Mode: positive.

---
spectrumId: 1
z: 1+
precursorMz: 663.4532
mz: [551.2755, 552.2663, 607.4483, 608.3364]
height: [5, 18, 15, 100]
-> The ion is C42H64O4P+. A better scan would help confirm this. Some main peaks are unassigned, so the spectrum may be mixed. Retention time: 14.7 min.

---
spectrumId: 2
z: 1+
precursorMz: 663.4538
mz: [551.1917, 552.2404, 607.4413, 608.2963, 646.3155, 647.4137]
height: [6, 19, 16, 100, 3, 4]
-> The ion is C42H64O4P+. A better scan would help confirm this. Some main peaks are unassigned, so the spectrum may be mixed. Retention time: 15.2 min.

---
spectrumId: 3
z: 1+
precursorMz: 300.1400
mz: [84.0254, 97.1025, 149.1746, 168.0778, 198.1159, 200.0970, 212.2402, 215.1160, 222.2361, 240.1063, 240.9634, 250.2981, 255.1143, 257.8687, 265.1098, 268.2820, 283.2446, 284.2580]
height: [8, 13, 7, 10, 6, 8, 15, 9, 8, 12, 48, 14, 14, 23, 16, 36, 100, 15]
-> Formula: undetermined. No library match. Retention time: 13.5 min.

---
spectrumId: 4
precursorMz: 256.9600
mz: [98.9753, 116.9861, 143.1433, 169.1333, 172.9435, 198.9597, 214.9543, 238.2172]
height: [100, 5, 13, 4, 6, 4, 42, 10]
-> Likely inorganic or metal-containing ion. (p = 0.80). Retention time: 19.0 min.

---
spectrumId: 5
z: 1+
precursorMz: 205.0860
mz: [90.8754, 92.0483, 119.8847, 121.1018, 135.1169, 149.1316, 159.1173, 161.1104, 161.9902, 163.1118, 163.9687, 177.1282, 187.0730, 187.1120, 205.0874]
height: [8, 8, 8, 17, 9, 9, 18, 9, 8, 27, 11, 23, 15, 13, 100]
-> Ion formula probably C12H13O3+. A better scan would help confirm this. Retention time: 16.9 min.

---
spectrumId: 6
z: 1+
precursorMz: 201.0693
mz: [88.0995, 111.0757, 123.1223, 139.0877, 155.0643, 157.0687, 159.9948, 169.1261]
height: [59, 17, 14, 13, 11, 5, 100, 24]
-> Losses from the precursor: CH2O2 to 155.0643. By mass alone: 139.0877 C7H11N2O+. Formula: undetermined. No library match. Retention time: 2.6 min.

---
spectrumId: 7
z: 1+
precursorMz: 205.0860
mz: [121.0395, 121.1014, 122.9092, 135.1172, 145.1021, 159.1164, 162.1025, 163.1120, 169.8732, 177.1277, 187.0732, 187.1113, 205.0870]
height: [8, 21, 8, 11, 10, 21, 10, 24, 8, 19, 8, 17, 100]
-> Ion formula probably C12H13O3+. A better scan would help confirm this. Retention time: 17.9 min.

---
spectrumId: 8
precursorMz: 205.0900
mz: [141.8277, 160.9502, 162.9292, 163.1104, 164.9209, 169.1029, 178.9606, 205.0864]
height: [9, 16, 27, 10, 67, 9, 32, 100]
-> Likely inorganic or metal-containing ion. (p = 0.80). Retention time: 2.9 min.

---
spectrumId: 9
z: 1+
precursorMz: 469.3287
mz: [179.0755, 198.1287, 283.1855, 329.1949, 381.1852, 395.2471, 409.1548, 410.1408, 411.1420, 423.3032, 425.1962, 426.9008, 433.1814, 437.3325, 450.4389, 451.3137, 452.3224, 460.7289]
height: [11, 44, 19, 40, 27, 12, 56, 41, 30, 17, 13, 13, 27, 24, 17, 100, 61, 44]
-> Ion formula probably C28H46NaO4+. Retention time: 17.0 min.

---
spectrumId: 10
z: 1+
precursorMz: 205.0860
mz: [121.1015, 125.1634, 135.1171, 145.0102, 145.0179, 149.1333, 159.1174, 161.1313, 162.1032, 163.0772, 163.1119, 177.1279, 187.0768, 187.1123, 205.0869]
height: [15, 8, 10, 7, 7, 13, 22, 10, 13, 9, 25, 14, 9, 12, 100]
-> Ion formula probably C12H13O3+. A better scan would help confirm this. Retention time: 18.7 min.

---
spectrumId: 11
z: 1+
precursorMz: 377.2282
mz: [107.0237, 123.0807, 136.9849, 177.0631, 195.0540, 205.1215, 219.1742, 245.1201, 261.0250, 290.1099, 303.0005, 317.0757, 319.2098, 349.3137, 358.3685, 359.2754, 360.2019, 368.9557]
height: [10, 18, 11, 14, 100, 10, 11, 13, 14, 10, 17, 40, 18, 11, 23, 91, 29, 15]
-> Losses from the precursor: NH3 to 360.2019. Formula: undetermined. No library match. Retention time: 7.7 min.

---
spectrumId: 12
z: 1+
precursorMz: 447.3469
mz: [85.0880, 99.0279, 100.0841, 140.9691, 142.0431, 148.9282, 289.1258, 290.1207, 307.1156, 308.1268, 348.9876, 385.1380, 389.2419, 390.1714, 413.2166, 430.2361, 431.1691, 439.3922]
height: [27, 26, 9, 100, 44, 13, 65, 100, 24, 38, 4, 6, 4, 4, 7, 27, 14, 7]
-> Ion formula probably C28H47O4+. A better scan would help confirm this. Some main peaks are unassigned, so the spectrum may be mixed. Retention time: 18.2 min.

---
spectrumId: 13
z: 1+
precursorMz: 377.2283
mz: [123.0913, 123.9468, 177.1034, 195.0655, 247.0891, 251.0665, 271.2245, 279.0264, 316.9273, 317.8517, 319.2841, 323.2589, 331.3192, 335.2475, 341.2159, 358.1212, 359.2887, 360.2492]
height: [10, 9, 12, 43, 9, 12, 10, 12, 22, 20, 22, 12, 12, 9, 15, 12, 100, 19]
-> By mass alone: 123.0913 C7H11N2+. Formula: undetermined. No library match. Retention time: 8.7 min.

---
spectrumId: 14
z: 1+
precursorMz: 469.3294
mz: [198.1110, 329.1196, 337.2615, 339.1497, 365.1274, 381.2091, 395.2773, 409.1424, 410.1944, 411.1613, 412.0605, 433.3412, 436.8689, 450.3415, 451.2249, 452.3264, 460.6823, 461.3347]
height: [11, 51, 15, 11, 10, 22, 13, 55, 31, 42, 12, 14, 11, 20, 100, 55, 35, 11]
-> Ion formula probably C28H46NaO4+. Another ion of the same compound would help confirm this. Retention time: 17.6 min.

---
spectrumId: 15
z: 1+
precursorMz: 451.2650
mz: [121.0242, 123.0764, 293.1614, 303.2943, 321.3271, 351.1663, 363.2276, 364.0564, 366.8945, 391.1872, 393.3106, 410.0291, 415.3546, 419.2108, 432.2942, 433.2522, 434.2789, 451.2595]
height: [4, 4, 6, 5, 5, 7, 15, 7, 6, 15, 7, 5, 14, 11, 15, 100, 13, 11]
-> Candidate ion formulas, none certain: C20H39N2O9+ (41% of fragment height). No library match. Retention time: 13.2 min.

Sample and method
Instrument: LTQ Velos ETD
Sample: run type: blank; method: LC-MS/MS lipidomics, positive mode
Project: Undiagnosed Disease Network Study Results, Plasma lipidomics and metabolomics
